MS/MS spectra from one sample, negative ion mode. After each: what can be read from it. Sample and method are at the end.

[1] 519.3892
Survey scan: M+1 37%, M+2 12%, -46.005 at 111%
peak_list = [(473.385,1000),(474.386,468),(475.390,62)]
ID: Ion formula probably C28H55O8-. Confidence 0.72. It comes off at 10.8 min.
Peaks:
473.385: C27H53O6- loss of CH2O2

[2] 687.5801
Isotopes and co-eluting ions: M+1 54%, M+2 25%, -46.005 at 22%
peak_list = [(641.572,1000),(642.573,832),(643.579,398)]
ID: Reads as inorganic or metal-containing ion. Confidence 0.80. It comes off at 10.8 min.

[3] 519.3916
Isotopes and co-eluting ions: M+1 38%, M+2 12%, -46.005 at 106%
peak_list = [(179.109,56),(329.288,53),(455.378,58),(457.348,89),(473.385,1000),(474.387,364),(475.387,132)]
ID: Ion formula probably C28H55O8-. A better scan would help confirm this. Confidence 0.80. It comes off at 10.9 min.
Peaks:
179.109: C11H15O2-
473.385: C27H53O6- loss of CH2O2

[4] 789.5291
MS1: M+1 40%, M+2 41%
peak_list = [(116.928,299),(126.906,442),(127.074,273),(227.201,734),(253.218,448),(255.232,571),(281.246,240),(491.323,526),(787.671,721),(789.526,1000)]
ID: Ion formula probably C42H78O11P-. This spectrum alone may not be enough to confirm it. It comes off at 11.0 min.

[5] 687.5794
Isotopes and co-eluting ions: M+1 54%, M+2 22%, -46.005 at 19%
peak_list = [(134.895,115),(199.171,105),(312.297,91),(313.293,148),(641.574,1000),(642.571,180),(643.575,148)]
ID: Reads as inorganic or metal-containing ion. Confidence 0.80. It comes off at 11.1 min.

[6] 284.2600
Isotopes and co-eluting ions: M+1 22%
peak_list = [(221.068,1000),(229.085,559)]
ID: Ion formula probably C17H34NO2-. A better scan would help confirm this. Much of the strong signal is not assigned to this ion. It comes off at 11.2 min.

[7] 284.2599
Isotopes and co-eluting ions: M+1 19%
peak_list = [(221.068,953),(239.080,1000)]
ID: Ion formula probably C17H34NO2-. A better scan would help confirm this. Much of the strong signal is not assigned to this ion. It comes off at 11.3 min.

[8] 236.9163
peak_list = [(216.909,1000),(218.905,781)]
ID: Reads as inorganic or metal-containing ion. A better scan would help confirm this. Confidence 0.78. It comes off at 11.5 min.

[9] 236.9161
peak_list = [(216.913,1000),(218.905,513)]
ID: Reads as inorganic or metal-containing ion. A better scan would help confirm this. Confidence 0.78. It comes off at 11.5 min.

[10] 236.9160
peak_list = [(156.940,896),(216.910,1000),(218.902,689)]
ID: Reads as inorganic or metal-containing ion. A better scan would help confirm this. Confidence 0.78. It comes off at 11.6 min.

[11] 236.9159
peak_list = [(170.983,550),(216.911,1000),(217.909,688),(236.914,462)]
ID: Reads as inorganic or metal-containing ion. A better scan would help confirm this. Confidence 0.78. It comes off at 11.6 min.

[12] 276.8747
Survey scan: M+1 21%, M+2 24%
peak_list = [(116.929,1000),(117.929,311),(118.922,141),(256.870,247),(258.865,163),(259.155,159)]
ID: Reads as inorganic or metal-containing ion. Confidence 0.80. It comes off at 11.7 min.

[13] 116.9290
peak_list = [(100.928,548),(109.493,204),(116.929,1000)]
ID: Reads as inorganic or metal-containing ion. A better scan would help confirm this. Confidence 0.74. It comes off at 11.7 min.

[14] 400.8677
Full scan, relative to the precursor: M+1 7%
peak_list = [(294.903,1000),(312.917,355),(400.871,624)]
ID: Reads as inorganic or metal-containing ion. A better scan would help confirm this. Confidence 0.78. It comes off at 11.9 min.

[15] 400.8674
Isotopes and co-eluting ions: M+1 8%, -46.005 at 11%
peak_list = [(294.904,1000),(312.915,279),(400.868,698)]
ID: Reads as inorganic or metal-containing ion. A better scan would help confirm this. Confidence 0.78. It comes off at 12.0 min.

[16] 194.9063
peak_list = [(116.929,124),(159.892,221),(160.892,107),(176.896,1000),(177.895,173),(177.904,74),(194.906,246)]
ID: Reads as inorganic or metal-containing ion. Confidence 0.80. It comes off at 12.0 min.

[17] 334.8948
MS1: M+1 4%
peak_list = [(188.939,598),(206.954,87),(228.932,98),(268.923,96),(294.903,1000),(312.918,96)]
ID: Reads as inorganic or metal-containing ion. Confidence 0.80. It comes off at 12.0 min.

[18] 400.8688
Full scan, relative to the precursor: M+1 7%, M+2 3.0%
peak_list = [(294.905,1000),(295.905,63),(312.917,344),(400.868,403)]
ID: Reads as inorganic or metal-containing ion. Confidence 0.80. It comes off at 12.1 min.

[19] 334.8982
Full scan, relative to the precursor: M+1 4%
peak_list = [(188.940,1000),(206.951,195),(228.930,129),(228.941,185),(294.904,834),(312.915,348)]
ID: Reads as inorganic or metal-containing ion. Confidence 0.80. It comes off at 12.1 min.

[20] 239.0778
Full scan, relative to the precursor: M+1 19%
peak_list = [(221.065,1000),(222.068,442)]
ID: Ion formula C8H15O8-; adduct and structure open. A better scan would help confirm this. It comes off at 13.7 min.

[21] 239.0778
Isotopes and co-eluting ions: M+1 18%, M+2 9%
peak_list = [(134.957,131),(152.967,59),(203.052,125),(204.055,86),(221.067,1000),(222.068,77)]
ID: C8H15O8-; most likely C8H16O8 as [M-H]-. No structure assigned. A better scan would help confirm this. Confidence 0.78. It comes off at 13.7 min.
Peaks:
221.067: C8H13O7- loss of H2O

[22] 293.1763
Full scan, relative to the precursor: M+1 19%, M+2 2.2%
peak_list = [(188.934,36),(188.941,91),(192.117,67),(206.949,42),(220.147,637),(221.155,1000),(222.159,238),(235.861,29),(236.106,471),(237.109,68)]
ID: [M-H]- of C17H26O4; a weak lead is CC(C)(C)C1=CC(O)(CCC(=O)O)C=C(C(C)(C)C)C1=O or something close to it. Confidence 0.51. It comes off at 13.7 min.
Peaks:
220.147: C14H20O2-•
221.155: C14H21O2- loss of C3H4O2
236.106: C13H16O4-•
Possible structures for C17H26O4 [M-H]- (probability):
CC(C)(C)C1=CC(O)(CCC(=O)O)C=C(C(C)(C)C)C1=O, p=33%
2-(3,5-ditert-butyl-4-hydroxyphenoxy)propanoic acid, CC(Oc1cc(C(C)(C)C)c(O)c(C(C)(C)C)c1)C(=O)O, p=10%
other, p=57%

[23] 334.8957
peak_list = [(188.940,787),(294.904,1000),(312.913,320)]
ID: Reads as inorganic or metal-containing ion. Confidence 0.80. It comes off at 14.9 min.

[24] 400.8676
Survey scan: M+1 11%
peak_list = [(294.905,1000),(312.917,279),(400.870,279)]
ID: Reads as inorganic or metal-containing ion. A better scan would help confirm this. Confidence 0.78. It comes off at 14.9 min.

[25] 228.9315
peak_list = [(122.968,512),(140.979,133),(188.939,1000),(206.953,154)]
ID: Reads as inorganic or metal-containing ion. A better scan would help confirm this. Confidence 0.78. It comes off at 14.9 min.

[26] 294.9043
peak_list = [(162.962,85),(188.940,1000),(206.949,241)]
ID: Reads as inorganic or metal-containing ion. Confidence 0.80. It comes off at 15.0 min.

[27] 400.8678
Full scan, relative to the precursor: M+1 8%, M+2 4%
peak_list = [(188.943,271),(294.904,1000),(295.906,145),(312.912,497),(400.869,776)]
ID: Reads as inorganic or metal-containing ion. Confidence 0.80. It comes off at 15.0 min.

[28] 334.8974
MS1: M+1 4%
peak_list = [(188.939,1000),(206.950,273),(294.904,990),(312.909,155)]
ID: Reads as inorganic or metal-containing ion. Confidence 0.80. It comes off at 15.0 min.

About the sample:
Acquired on: Bruker timsTOF
Run details: run type: blank
Study: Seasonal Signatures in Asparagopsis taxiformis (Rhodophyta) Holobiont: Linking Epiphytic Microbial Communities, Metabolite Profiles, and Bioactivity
